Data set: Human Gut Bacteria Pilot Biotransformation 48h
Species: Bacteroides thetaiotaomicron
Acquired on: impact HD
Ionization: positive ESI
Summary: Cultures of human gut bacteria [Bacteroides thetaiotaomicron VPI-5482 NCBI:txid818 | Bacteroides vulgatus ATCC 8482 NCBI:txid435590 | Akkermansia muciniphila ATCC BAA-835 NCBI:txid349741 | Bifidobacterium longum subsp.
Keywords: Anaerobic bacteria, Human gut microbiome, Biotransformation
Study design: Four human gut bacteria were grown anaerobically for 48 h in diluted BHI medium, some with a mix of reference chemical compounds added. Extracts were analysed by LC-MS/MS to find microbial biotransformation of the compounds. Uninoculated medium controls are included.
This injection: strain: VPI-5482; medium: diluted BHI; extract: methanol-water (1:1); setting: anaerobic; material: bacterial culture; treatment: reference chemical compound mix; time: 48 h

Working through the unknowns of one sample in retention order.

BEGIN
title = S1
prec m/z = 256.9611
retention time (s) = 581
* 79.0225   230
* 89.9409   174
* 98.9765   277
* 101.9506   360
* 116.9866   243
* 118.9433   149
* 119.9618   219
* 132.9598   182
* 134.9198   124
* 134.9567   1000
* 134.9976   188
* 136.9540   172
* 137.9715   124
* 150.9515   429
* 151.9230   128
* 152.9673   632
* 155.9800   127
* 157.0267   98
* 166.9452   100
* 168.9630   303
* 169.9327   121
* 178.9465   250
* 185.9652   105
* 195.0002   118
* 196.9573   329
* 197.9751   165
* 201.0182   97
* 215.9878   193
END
Reads as inorganic or metal-containing ion. Estimated probability 0.80.

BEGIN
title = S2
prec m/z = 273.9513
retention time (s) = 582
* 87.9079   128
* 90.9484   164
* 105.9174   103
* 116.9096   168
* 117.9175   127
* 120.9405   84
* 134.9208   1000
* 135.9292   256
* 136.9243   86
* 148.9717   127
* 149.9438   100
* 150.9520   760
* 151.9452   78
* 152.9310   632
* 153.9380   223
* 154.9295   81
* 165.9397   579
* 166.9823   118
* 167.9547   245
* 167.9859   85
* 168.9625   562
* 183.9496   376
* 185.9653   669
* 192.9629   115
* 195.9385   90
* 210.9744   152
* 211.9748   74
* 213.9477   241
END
Reads as inorganic or metal-containing ion. Estimated probability 0.80.

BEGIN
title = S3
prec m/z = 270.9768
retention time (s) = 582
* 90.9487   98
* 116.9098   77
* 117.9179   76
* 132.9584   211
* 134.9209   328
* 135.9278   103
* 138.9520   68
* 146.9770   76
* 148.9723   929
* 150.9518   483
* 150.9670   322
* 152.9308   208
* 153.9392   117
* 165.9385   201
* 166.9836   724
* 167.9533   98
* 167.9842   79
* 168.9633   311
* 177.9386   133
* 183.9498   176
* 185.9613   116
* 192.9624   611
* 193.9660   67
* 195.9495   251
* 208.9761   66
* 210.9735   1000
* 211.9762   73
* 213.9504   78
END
Reads as inorganic or metal-containing ion. Estimated probability 0.80.

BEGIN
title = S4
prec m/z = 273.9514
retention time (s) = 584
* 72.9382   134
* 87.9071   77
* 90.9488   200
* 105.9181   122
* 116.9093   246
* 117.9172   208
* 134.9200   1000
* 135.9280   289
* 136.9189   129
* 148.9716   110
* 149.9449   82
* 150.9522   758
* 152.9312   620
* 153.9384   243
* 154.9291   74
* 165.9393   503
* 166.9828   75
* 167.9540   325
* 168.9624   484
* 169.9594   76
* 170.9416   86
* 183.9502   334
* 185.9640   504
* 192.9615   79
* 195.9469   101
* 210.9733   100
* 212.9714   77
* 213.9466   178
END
Reads as inorganic or metal-containing ion. Estimated probability 0.80.

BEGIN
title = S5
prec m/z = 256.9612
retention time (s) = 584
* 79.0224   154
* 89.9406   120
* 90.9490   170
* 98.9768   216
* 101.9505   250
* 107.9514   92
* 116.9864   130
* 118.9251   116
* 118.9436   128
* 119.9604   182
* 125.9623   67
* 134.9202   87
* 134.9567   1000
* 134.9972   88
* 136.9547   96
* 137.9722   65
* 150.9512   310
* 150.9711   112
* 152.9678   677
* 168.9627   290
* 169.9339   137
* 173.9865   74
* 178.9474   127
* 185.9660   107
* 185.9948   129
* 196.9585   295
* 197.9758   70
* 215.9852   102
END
Reads as inorganic or metal-containing ion. Estimated probability 0.80.

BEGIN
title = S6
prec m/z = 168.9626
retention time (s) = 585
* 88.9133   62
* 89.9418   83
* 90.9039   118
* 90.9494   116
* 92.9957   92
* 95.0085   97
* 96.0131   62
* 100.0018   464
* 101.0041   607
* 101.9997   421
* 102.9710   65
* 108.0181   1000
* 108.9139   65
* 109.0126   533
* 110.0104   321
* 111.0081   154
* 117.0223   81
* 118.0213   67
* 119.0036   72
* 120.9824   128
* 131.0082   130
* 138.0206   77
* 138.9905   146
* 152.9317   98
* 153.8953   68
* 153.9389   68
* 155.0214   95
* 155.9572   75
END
No annotation.

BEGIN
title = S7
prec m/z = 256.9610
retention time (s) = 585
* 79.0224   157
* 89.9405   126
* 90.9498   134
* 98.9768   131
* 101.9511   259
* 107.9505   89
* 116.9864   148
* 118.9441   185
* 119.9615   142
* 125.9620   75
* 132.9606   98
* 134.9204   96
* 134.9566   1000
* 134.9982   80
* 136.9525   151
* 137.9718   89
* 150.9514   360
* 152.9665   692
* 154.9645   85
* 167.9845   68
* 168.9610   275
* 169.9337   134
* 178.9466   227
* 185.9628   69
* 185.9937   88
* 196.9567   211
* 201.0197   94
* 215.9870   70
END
Reads as inorganic or metal-containing ion. Estimated probability 0.80.

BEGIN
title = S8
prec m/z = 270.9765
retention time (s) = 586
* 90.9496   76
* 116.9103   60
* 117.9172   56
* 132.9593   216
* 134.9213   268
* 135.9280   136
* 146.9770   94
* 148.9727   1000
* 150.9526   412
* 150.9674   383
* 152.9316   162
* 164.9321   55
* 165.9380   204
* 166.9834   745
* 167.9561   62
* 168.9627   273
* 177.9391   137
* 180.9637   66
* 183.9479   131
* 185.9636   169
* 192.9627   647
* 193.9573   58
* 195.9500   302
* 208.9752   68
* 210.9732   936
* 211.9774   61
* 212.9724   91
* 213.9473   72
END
Reads as inorganic or metal-containing ion. Estimated probability 0.80.

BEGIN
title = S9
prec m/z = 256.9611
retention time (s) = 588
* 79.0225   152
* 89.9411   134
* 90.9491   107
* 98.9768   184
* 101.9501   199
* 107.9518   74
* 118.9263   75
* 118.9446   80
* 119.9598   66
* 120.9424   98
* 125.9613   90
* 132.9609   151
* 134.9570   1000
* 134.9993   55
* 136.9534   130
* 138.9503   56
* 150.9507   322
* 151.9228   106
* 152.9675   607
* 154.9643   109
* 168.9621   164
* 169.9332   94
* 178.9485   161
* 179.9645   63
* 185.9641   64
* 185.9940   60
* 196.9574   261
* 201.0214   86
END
Reads as inorganic or metal-containing ion. Estimated probability 0.80.

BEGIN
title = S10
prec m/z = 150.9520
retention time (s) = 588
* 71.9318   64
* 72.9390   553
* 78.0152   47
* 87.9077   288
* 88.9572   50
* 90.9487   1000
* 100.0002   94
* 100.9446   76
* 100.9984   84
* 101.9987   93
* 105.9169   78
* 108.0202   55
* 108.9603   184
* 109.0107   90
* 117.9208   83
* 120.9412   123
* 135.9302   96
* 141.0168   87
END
Reads as inorganic or metal-containing ion. Estimated probability 0.80.

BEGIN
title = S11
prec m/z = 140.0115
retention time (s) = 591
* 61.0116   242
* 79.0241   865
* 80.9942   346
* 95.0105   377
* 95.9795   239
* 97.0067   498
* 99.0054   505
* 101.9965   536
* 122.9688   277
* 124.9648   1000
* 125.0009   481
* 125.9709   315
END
Best ion formula, uncertain: C2H7NO4P+. Some main peaks are unassigned, so the spectrum may be mixed.

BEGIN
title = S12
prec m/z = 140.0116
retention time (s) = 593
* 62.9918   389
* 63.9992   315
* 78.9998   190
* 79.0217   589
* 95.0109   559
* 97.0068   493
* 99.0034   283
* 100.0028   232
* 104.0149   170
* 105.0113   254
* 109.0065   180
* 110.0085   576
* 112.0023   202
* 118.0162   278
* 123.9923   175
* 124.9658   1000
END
Neutral losses: HNCO to 97.0068.
